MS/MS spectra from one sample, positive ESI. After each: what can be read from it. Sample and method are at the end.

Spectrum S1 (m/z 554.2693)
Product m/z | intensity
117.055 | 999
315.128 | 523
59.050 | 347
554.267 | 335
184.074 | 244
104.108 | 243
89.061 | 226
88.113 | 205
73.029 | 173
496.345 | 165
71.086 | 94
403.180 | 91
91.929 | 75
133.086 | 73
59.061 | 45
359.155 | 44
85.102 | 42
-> By mass alone: 117.055 C5H9O3+, 104.108 C5H14NO+, 89.061 C4H9O2+, 88.113 C5H14N+, 73.029 C3H5O2+, 71.086 C5H11+, 59.050 C3H7O+. Formula: undetermined. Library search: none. Elutes at 265 s.

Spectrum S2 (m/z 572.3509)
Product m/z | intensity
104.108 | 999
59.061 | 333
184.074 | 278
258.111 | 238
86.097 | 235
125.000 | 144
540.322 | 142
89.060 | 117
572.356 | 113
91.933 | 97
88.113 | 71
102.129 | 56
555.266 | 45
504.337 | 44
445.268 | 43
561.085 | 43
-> A weak lead: LPC O-20:2, C28H56NO6P, [M+K]+. (p = 0.57). Elutes at 267 s.
Fragment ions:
- 572.356: C28H56KNO6P+ precursor
- 540.322: C27H52KNO5P+
- 104.108: C5H14NO+
- 102.129: C6H16N+
- 88.113: C5H14N+
- 86.097: C5H12N+

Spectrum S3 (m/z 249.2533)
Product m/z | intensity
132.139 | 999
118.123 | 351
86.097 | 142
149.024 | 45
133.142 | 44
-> By mass alone: 132.139 C7H18NO+, 118.123 C6H16NO+. Formula: undetermined. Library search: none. Elutes at 462 s.

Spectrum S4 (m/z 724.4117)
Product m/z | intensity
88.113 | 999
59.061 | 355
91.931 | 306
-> By mass alone: 88.113 C5H14N+, 59.061 C2H7N2+. Formula: undetermined. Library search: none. Elutes at 512 s.

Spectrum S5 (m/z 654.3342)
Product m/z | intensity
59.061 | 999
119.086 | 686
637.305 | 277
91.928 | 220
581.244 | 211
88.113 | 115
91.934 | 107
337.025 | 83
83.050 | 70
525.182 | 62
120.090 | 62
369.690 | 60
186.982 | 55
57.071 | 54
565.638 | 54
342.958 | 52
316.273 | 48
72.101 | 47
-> Ion formula probably C33H54NO8P2+. The call may need more than this one scan. Much of the strong signal is not assigned to this ion. Elutes at 512 s.

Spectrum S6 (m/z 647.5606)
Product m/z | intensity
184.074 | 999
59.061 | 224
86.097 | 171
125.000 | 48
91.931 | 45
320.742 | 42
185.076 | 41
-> By mass alone: 86.097 C5H12N+, 59.061 C2H7N2+. Formula: undetermined. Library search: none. Elutes at 512 s.

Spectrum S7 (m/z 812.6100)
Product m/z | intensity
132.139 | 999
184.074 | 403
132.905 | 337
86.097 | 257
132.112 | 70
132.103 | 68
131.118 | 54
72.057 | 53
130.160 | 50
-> Ion formula probably C46H85NO8P+. The selected precursor is its M+2 isotope peak. (p = 0.51). Elutes at 680 s.

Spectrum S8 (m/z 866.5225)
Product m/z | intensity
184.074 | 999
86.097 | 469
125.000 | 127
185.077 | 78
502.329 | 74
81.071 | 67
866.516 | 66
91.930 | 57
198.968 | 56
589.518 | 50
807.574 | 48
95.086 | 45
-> By mass alone: 86.097 C5H12N+, 81.071 C6H9+. Formula: undetermined. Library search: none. Elutes at 700 s.

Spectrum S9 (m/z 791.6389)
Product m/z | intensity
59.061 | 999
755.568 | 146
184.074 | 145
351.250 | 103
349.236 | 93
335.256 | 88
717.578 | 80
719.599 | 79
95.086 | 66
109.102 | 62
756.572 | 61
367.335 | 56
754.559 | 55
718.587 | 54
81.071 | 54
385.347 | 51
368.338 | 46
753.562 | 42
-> By mass alone: 109.102 C8H13+, 95.086 C7H11+, 81.071 C6H9+, 59.061 C2H7N2+. Formula: undetermined. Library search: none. Elutes at 899 s.

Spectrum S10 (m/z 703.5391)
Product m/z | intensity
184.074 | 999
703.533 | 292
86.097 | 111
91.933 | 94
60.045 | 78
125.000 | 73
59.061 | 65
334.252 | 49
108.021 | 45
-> A weak lead: SM 33:2;O3, C38H75N2O7P, [M+H]+. (p = 0.60). Elutes at 911 s.
Fragment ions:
- 334.252: C17H37NO3P+
- 125.000: C2H6O4P+
- 86.097: C5H12N+
- 60.045: C2H6NO+
- 59.061: C2H7N2+

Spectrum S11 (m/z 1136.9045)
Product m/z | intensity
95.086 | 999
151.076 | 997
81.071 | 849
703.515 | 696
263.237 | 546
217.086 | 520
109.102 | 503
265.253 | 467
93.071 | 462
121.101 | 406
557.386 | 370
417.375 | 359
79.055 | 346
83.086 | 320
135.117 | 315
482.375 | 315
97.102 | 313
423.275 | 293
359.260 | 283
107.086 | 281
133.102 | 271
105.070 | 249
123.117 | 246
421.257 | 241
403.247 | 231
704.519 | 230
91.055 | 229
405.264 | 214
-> By mass alone: 135.117 C10H15+, 133.102 C10H13+, 123.117 C9H15+, 121.101 C9H13+, 109.102 C8H13+, 107.086 C8H11+, 105.070 C8H9+, 97.102 C7H13+, 95.086 C7H11+, 93.071 C7H9+, 91.055 C7H7+, 83.086 C6H11+, 81.071 C6H9+, 79.055 C6H7+. Formula: undetermined. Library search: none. Elutes at 946 s.

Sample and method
Sample origin: Homo sapiens
Instrument: Q-Exactive
Preparation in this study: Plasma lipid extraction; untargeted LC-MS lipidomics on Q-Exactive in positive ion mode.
Method: positive mode LC-MS, Q-Exactive
Clinical group: normal control
Material: plasma
Project: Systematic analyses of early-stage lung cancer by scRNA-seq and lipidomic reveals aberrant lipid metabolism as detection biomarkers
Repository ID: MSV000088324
